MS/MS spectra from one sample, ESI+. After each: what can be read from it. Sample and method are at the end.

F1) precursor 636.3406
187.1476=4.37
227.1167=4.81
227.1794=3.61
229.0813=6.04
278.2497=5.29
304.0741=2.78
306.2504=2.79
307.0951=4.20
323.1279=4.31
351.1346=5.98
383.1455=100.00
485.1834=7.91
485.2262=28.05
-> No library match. Tentative formulas, best first: C33H50NO11+, score 0.16. RT 6.4 min.

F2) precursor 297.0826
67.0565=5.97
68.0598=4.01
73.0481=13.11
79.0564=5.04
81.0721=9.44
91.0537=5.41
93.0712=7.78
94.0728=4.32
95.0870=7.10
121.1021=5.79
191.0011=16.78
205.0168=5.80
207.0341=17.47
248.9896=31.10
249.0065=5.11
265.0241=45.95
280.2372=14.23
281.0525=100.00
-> Likely siloxane background ion. Confidence 0.95. RT 6.6 min.

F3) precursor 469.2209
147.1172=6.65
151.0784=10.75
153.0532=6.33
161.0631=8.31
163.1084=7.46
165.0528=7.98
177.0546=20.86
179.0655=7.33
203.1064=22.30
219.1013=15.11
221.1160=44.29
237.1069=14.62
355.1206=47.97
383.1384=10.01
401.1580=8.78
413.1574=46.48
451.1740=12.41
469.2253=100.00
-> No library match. No confident formula. Precursor loses C4H8 to 413.1574, C5H8 to 401.1580. Small ions: 147.1172 C11H15+. RT 6.7 min.

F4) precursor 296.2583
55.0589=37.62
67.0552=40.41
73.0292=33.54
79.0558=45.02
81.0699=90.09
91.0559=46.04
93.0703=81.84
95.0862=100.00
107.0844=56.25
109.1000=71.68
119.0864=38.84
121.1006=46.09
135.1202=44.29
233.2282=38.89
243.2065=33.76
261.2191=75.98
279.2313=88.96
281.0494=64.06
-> Best ion formula, uncertain: C18H34NO2+. Confidence 0.77. RT 6.6 min.
Annotated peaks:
- 67.0552 C5H7+
- 73.0292 C3H5O2+
- 79.0558 C6H7+
- 81.0699 C6H9+
- 91.0559 C7H7+
- 93.0703 C7H9+
- 95.0862 C7H11+
- 107.0844 C8H11+ (C10H23NO2 lost)
- 109.1000 C8H13+ (C10H21NO2 lost)
- 119.0864 C9H11+ (C9H23NO2 lost)
- 121.1006 C9H13+ (C9H21NO2 lost)
- 233.2282 C17H29+ (CH5NO2 lost)
- 279.2313 C18H31O2+ (NH3 lost)

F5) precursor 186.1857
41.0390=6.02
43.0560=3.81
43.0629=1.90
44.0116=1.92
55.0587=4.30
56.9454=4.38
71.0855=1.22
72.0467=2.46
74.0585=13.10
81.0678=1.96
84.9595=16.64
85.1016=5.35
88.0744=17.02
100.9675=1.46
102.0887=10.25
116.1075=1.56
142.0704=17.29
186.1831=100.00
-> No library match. No confident formula. Small ions: 88.0744 C4H10NO+, 85.1016 C6H13+, 71.0855 C5H11+, 41.0390 C3H5+. RT 6.6 min.

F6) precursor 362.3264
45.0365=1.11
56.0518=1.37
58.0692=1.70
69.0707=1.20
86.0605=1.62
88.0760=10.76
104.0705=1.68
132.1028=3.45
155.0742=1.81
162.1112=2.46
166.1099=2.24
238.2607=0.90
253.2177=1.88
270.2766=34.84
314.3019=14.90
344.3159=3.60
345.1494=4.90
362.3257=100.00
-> Composition C20H44NO4+; not identified further. A better scan would help confirm this. RT 6.7 min.

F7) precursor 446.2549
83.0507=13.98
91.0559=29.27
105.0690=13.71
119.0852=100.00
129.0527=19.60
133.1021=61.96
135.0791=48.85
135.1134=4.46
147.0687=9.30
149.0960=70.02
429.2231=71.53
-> Likely formula C25H32O6 ([M+NH4]+, ion C25H36NO6+). Confidence 0.79. RT 6.5 min.
Annotated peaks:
- 83.0507 C5H7O+
- 91.0559 C7H7+
- 105.0690 C8H9+
- 119.0852 C9H11+
- 133.1021 C10H13+
- 149.0960 C10H13O+
Ranked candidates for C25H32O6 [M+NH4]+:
- Cc1ccc(C2OC3COC(c4ccc(C(C)C)cc4)OC3C(C(O)CO)O2)cc1C: 0.12
- Cc1ccc(C2OCC3OC(c4ccc(C(C)C)cc4)OC(C(O)CO)C3O2)cc1C: 0.04
- not listed: 0.84

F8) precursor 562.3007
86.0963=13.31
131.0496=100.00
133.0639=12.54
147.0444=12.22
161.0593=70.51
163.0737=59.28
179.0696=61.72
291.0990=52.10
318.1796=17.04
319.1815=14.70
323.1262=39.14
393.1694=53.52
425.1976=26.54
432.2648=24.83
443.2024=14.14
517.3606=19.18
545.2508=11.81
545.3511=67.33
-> [M+NH4]+ of C30H40O9; a weak lead is COc1cc(C(O)C(COC(=O)CC(C)C)Oc2ccc(C=CCOC(=O)CC(C)C)cc2OC)ccc1O or something close to it. RT 6.7 min.

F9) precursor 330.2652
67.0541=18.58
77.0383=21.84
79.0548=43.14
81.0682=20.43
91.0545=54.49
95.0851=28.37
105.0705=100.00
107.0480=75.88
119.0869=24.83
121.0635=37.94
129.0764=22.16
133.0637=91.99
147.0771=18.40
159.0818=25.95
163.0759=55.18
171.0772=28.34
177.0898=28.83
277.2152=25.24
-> Best ion formula, uncertain: C18H36NO4+. Confidence 0.77. RT 6.5 min.
Annotated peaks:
- 67.0541 C5H7+
- 77.0383 C6H5+
- 79.0548 C6H7+
- 91.0545 C7H7+
- 95.0851 C7H11+
- 105.0705 C8H9+
- 107.0480 C7H7O+
- 119.0869 C9H11+
- 121.0635 C8H9O+
- 133.0637 C9H9O+ (C9H27NO3 lost)
- 159.0818 C11H11O+ (C7H25NO3 lost)
- 163.0759 C10H11O2+ (C8H25NO2 lost)
- 177.0898 C11H13O2+ (C7H23NO2 lost)
- 277.2152 C18H29O2+ (2 H2O + NH3 lost)

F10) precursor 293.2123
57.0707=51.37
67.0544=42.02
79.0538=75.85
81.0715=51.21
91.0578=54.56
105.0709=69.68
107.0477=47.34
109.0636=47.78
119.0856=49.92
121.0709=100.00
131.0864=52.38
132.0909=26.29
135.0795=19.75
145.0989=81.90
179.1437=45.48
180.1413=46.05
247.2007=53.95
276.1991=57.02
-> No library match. No confident formula. Small ions: 131.0864 C10H11+, 105.0709 C8H9+, 81.0715 C6H9+, 67.0544 C5H7+, 57.0707 C4H9+. RT 6.5 min.

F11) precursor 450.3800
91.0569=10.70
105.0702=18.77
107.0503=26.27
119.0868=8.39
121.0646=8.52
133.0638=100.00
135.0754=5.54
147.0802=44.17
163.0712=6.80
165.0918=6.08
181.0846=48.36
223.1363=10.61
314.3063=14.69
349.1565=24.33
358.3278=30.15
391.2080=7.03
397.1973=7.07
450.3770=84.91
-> Best ion formula, uncertain: C24H52NO6+. Another ion of the same compound would help confirm this. Confidence 0.63. RT 6.6 min.
Annotated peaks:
- 105.0702 C8H9+
- 107.0503 C7H7O+
- 119.0868 C9H11+
- 121.0646 C8H9O+
- 133.0638 C9H9O+
- 147.0802 C10H11O+
- 165.0918 C10H13O2+
- 181.0846 C10H13O3+
- 314.3063 C19H40NO2+ (C5H12O4 lost)
- 450.3770 precursor

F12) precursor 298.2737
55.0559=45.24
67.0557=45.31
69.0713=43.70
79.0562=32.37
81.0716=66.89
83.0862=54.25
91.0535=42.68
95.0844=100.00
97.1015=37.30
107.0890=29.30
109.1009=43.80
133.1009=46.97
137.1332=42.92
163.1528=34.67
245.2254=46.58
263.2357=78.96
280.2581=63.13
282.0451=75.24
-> Likely formula C18H35NO2 ([M+H]+, ion C18H36NO2+). Confidence 0.79. RT 6.6 min.
Annotated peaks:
- 55.0559 C4H7+
- 67.0557 C5H7+
- 69.0713 C5H9+
- 83.0862 C6H11+
- 91.0535 C7H7+
- 95.0844 C7H11+
- 97.1015 C7H13+
- 109.1009 C8H13+ (C10H23NO2 lost)
- 133.1009 C10H13+ (C8H23NO2 lost)
- 137.1332 C10H17+ (C8H19NO2 lost)
- 245.2254 C18H29+ (2 H2O + NH3 lost)
- 263.2357 C18H31O+ (H2O + NH3 lost)

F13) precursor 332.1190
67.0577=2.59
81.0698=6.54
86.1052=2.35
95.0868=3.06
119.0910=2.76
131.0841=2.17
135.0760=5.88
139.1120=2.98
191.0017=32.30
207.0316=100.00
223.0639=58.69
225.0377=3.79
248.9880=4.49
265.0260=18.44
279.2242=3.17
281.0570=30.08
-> Likely siloxane background ion. Confidence 0.95. RT 6.6 min.

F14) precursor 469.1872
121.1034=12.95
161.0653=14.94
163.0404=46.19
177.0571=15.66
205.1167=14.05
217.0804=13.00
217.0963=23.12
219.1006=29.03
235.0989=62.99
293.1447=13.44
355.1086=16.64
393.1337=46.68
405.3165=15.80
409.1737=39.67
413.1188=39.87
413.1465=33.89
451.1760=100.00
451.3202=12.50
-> Possibly a dimer of the ion at 235.0989. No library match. No confident formula. Precursor loses H2O to 451.1760. RT 6.5 min.

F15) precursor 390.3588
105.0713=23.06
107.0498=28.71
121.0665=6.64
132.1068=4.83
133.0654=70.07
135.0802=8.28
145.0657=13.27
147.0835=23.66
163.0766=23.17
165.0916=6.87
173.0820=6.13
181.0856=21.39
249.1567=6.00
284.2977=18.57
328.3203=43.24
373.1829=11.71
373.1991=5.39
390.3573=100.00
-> Best ion formula, uncertain: C22H48NO4+. RT 6.5 min.

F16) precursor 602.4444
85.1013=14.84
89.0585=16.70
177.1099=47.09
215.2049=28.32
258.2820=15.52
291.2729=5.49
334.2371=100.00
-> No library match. No confident formula. Small ions: 89.0585 C4H9O2+, 85.1013 C6H13+. RT 6.7 min.

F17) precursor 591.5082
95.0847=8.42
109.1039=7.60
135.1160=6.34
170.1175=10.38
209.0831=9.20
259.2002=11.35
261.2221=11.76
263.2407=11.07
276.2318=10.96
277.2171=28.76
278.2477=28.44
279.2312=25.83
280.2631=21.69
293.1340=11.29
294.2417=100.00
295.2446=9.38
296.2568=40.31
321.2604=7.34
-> Best ion formula, uncertain: C36H67N2O4+. Another ion of the same compound would help confirm this. Confidence 0.81. RT 6.7 min.
Annotated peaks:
- 95.0847 C7H11+
- 135.1160 C10H15+
- 170.1175 C9H16NO2+
- 209.0831 C11H13O4+
- 259.2002 C13H27N2O3+
- 261.2221 C18H29O+
- 276.2318 C18H30NO+
- 277.2171 C18H29O2+
- 278.2477 C18H32NO+
- 280.2631 C18H34NO+
- 294.2417 C18H32NO2+
- 296.2568 C18H34NO2+
- 321.2604 C24H33+

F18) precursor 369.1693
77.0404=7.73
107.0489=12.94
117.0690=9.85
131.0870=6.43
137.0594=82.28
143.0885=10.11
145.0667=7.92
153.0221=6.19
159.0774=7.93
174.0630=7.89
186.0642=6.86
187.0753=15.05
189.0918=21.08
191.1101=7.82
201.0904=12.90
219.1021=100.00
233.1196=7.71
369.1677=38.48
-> Best ion formula, uncertain: C22H25O5+. Confidence 0.59. RT 6.6 min.
Annotated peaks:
- 107.0489 C7H7O+
- 117.0690 C9H9+
- 131.0870 C10H11+
- 137.0594 C8H9O2+
- 187.0753 C12H11O2+ (C10H14O3 lost)
- 189.0918 C12H13O2+ (C10H12O3 lost)
- 201.0904 C13H13O2+ (C9H12O3 lost)
- 219.1021 C13H15O3+ (C9H10O2 lost)
- 233.1196 C14H17O3+ (C8H8O2 lost)
- 369.1677 precursor

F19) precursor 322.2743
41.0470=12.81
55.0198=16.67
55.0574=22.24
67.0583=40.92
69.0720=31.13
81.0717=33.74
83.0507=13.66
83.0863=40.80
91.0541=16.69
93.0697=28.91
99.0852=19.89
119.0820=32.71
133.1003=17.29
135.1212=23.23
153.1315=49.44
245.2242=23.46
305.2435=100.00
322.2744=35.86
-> Composition C20H36NO2+; not identified further. RT 6.6 min.

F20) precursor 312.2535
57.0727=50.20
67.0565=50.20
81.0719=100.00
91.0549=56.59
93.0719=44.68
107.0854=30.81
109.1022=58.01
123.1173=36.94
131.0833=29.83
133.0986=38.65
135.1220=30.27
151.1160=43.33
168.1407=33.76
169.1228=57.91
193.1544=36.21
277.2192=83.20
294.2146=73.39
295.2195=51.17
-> Best ion formula, uncertain: C18H34NO3+. Some main peaks are unassigned, so the spectrum may be mixed. RT 6.6 min.

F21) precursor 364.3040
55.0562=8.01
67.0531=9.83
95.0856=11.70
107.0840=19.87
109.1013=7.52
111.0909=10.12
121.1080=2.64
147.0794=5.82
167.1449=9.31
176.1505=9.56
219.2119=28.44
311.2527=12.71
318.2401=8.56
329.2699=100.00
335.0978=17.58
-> Tentatively the lipid MG 16:0;O (C19H38O5, [M+NH4]+). A better scan would help confirm this. Confidence 0.56. RT 6.6 min.
Annotated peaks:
- 67.0531 C5H7+
- 95.0856 C7H11+
- 109.1013 C8H13+
- 147.0794 C10H11O+
- 167.1449 C11H19O+ (C8H23NO4 lost)
- 219.2119 C16H27+ (C3H15NO5 lost)
- 329.2699 C19H37O4+ (H2O + NH3 lost)

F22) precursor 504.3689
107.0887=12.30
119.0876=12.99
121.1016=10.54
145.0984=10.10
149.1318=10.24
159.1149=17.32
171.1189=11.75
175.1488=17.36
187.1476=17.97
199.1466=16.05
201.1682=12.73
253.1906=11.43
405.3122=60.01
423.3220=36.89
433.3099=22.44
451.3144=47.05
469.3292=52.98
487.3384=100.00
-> Best ion formula, uncertain: C30H50NO5+. Confidence 0.88. RT 6.6 min.
Annotated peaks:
- 121.1016 C9H13+
- 149.1318 C11H17+
- 175.1488 C13H19+
- 187.1476 C14H19+
- 199.1466 C15H19+
- 405.3122 C29H41O+ (CH9NO4 lost)
- 433.3099 C30H41O2+ (H9NO3 lost)
- 469.3292 C30H45O4+ (H2O + NH3 lost)
- 487.3384 C30H47O5+ (NH3 lost)

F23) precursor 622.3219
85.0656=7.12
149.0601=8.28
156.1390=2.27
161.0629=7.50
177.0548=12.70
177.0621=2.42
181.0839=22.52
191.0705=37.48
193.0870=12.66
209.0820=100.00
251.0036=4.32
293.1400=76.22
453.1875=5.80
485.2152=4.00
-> [M+NH4]+ of C32H44O11; a weak lead is COc1cc(C(O)C(COC(=O)CC(C)C)Oc2c(OC)cc(C=CCOC(=O)CC(C)C)cc2OC)cc(OC)c1O or something close to it. Confidence 0.51. RT 6.6 min.
Annotated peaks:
- 85.0656 C5H9O+
- 149.0601 C9H9O2+
- 177.0548 C10H9O3+
- 191.0705 C11H11O3+
- 193.0870 C11H13O3+
- 209.0820 C11H13O4+
- 251.0036 C7H7O10+
- 293.1400 C16H21O5+
Ranked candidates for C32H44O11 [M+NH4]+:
- COc1cc(C(O)C(COC(=O)CC(C)C)Oc2c(OC)cc(C=CCOC(=O)CC(C)C)cc2OC)cc(OC)c1O: 0.34
- COc1cc(C(OC(=O)CC(C)C)C(C)Oc2c(OC)cc(C(O)C(C)OC(=O)CC(C)C)cc2OC)cc2c1OCO2 (in silico): 0.03
- not listed: 0.63

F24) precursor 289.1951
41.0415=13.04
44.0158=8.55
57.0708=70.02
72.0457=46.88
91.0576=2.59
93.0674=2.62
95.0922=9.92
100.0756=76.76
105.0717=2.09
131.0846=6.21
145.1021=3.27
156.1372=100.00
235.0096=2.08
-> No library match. Tentative formulas, best first: C14H29N2O2S+, score 0.74. Top candidate: [M+H]+ of C14H28N2O2S. Assuming C14H29N2O2S+: assigned ions: 156.1372 C9H18NO+, 131.0846 C10H11+, 100.0756 C5H10NO+, 72.0457 C3H6NO+, 57.0708 C4H9+. RT 6.6 min.

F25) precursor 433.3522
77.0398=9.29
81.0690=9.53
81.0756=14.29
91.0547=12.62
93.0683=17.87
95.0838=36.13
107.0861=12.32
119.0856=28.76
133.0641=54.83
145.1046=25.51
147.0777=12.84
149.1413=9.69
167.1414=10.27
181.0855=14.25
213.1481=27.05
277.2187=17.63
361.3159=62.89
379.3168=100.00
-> Best ion formula, uncertain: C24H49O6+. A better scan would help confirm this. RT 6.6 min.

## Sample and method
Source given for the study: unidentified soil organisms
Mass spectrometer: TripleTOF 5600
Study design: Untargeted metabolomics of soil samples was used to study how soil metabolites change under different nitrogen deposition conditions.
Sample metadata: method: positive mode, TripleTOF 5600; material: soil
Study: Nitrogen deposition soil samples
